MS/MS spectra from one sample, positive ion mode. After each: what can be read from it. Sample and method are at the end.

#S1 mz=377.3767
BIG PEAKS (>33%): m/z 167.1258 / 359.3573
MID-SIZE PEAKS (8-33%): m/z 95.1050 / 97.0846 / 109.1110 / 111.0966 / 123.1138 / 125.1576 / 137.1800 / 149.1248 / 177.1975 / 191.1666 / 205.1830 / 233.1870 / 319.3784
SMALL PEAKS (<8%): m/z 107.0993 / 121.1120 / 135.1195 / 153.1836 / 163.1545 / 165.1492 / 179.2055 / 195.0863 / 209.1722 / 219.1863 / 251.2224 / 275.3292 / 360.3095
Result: Best ion formula, uncertain: C26H49O+. A better scan would help confirm this. Much of the strong signal is not assigned to this ion. Retention 2761 s.

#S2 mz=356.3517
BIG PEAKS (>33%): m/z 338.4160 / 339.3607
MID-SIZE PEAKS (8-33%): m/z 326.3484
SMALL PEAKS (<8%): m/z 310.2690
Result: Composition C22H46NO2+; not identified further. Much of the strong signal is not assigned to this ion. Retention 2752 s.

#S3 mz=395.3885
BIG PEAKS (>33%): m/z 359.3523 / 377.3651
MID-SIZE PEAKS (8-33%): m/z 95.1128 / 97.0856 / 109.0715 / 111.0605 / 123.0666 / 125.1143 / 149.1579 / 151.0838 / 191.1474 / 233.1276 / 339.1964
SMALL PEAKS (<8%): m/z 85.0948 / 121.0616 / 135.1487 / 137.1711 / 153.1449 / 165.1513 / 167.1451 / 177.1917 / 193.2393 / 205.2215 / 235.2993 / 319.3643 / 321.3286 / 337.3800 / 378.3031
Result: Composition C26H51O2+; not identified further. A better scan would help confirm this. Much of the strong signal is not assigned to this ion. Retention 2589 s.

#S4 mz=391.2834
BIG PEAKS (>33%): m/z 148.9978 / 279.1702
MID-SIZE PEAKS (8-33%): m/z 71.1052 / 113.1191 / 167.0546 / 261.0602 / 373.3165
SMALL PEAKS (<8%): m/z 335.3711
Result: Best ion formula, uncertain: C24H39O4+. A better scan would help confirm this. Much of the strong signal is not assigned to this ion. Retention 2719 s.

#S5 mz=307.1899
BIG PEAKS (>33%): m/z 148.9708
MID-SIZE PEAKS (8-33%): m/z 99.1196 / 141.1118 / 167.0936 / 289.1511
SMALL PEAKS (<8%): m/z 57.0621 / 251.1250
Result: Composition C18H27O4+; not identified further. A better scan would help confirm this. Much of the strong signal is not assigned to this ion. Retention 2662 s.

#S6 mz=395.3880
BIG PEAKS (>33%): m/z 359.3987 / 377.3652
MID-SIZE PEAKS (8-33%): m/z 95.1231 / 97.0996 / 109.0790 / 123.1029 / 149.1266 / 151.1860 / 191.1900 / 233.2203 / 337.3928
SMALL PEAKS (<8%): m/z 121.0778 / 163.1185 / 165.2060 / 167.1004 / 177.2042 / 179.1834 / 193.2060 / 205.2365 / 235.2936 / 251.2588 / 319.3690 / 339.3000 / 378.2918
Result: Composition C26H51O2+; not identified further. A better scan would help confirm this. Much of the strong signal is not assigned to this ion. Retention 2658 s.

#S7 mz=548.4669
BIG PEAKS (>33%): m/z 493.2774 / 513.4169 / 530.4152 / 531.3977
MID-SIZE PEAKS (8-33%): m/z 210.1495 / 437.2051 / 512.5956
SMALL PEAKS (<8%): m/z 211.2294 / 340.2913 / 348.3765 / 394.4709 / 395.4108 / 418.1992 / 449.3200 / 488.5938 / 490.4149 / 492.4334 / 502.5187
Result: Best ion formula, uncertain: C34H62NO4+. A better scan would help confirm this. Much of the strong signal is not assigned to this ion. Retention 2614 s.

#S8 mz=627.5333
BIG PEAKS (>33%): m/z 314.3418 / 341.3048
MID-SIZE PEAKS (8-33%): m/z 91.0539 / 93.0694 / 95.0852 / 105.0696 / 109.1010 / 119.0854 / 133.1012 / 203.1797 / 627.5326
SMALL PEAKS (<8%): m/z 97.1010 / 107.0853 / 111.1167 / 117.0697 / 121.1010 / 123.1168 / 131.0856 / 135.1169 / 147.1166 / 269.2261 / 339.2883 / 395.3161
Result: Composition C41H71O4+; not identified further. Likely class: Glycerolipids. (p = 0.96). Retention 2705 s.
Annotated peaks: 91.0539 C7H7+ | 93.0694 C7H9+ | 95.0852 C7H11+ | 97.1010 C7H13+ | 105.0696 C8H9+ | 107.0853 C8H11+ | 109.1010 C8H13+ | 117.0697 C9H9+ | 119.0854 C9H11+ | 121.1010 C9H13+ | 123.1168 C9H15+ | 131.0856 C10H11+ | 133.1012 C10H13+ | 135.1169 C10H15+ | 147.1166 C11H15+ | 203.1797 C15H23+ | 269.2261 C20H29+ | 339.2883 C21H39O3+ | 341.3048 C21H41O3+ | 395.3161 C24H43O4+ | 627.5326 C41H71O4+ precursor

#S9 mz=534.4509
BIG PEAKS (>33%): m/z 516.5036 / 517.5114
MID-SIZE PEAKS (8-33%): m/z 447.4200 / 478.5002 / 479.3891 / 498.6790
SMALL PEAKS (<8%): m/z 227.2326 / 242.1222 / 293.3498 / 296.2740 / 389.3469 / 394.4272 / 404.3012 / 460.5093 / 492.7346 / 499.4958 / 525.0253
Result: Best ion formula, uncertain: C33H60NO4+. A better scan would help confirm this. Much of the strong signal is not assigned to this ion. Retention 2676 s.

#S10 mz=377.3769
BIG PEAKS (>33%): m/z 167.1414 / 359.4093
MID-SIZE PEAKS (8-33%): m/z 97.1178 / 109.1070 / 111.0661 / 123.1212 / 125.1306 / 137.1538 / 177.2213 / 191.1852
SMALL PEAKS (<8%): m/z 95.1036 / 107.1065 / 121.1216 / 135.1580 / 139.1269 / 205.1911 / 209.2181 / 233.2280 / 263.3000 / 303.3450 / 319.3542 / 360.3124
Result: Best ion formula, uncertain: C26H49O+. A better scan would help confirm this. Much of the strong signal is not assigned to this ion. Retention 2821 s.

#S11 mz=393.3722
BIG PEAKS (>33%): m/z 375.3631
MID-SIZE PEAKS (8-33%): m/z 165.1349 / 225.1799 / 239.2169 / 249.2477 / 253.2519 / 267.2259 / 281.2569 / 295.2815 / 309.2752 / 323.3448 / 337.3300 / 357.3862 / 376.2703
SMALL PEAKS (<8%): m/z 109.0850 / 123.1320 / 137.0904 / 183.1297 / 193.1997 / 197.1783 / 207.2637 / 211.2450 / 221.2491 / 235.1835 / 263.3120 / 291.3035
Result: Tentatively the lipid FA 26:2 (C26H48O2, [M+H]+). Much of the strong signal is not assigned to this ion. Retention 2636 s.

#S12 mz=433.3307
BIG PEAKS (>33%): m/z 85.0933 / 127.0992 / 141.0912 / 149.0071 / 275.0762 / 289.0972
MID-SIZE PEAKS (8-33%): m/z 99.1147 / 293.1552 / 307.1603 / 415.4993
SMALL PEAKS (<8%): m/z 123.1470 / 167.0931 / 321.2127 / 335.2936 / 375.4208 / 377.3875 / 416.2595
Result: Best ion formula, uncertain: C27H45O4+. Much of the strong signal is not assigned to this ion. Retention 2765 s.

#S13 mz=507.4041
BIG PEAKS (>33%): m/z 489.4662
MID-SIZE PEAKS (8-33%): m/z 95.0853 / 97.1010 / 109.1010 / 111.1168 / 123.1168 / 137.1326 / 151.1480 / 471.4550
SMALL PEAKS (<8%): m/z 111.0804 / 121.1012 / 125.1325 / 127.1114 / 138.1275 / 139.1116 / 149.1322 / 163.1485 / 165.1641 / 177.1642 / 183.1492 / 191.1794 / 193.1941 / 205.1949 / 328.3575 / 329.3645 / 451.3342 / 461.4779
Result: Fragments with one fitting formula: 165.1641 C12H21+, 163.1485 C12H19+, 151.1480 C11H19+, 138.1275 C9H16N+, 137.1326 C10H17+, 125.1325 C9H17+, 123.1168 C9H15+, 121.1012 C9H13+, 111.1168 C8H15+, 111.0804 C7H11O+, 109.1010 C8H13+, 97.1010 C7H13+, 95.0853 C7H11+. Retention 2604 s.

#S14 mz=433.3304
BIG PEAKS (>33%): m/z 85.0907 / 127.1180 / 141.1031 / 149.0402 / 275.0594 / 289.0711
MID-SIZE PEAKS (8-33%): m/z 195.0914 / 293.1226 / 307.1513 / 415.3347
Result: Best ion formula, uncertain: C27H45O4+. A better scan would help confirm this. Much of the strong signal is not assigned to this ion. Retention 2634 s.

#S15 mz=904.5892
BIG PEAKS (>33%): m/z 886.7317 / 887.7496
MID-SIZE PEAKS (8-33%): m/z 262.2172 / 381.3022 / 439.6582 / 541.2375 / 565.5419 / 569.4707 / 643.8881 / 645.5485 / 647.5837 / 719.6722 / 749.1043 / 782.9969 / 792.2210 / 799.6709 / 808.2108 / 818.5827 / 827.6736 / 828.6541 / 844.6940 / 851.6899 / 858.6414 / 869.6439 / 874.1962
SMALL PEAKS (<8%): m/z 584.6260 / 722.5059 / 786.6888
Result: Best ion formula, uncertain: C47H87NO13P+. Much of the strong signal is not assigned to this ion. Retention 2753 s.

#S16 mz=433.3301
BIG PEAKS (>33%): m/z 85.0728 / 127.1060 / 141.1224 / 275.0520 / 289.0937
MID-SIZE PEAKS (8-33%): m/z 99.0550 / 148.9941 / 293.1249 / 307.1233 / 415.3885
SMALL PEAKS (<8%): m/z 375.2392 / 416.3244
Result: Composition C27H45O4+; not identified further. A better scan would help confirm this. Much of the strong signal is not assigned to this ion. Retention 2698 s.

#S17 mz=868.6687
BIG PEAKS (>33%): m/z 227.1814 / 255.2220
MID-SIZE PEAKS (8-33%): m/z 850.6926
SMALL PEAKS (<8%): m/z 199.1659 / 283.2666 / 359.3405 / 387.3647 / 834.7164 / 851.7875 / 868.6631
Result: Best ion formula, uncertain: C46H94NO13+. A better scan would help confirm this. Much of the strong signal is not assigned to this ion. Retention 2656 s.

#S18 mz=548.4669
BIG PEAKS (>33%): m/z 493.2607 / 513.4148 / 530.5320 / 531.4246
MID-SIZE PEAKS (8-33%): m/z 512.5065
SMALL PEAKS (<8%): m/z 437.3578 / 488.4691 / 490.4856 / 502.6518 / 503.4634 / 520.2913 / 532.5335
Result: Best ion formula, uncertain: C34H62NO4+. A better scan would help confirm this. Retention 2679 s.

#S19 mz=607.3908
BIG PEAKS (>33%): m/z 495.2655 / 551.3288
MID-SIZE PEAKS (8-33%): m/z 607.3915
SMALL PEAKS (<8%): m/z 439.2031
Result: C38H56O4P+; most likely C38H55O4P as [M+H]+. No structure assigned. (p = 0.85). Retention 2800 s.
Annotated peaks: 439.2031 C26H32O4P+ | 495.2655 C30H40O4P+ | 551.3288 C34H48O4P+ | 607.3915 C38H56O4P+ precursor
Candidates for C38H55O4P [M+H]+, with the chance of each: CC(C)(C)c1ccc(OP(=O)(Oc2ccc(C(C)(C)C)cc2C(C)(C)C)Oc2ccc(C(C)(C)C)cc2C(C)(C)C)cc1 (in silico) (0.16) | (2-tert-butylphenyl) bis(2,4-ditert-butylphenyl) phosphate, CC(C)(C)c1ccc(OP(=O)(Oc2ccccc2C(C)(C)C)Oc2ccc(C(C)(C)C)cc2C(C)(C)C)c(C(C)(C)C)c1 (0.04) | other (0.80)

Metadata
Organism or sample type: Homo sapiens
MS platform: LTQ Orbitrap Velos
Extract: MPLEx chloroform phase (lipids)
Material: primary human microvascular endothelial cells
Time: 24 h
Treatment: icMERS-CoV infection
Method: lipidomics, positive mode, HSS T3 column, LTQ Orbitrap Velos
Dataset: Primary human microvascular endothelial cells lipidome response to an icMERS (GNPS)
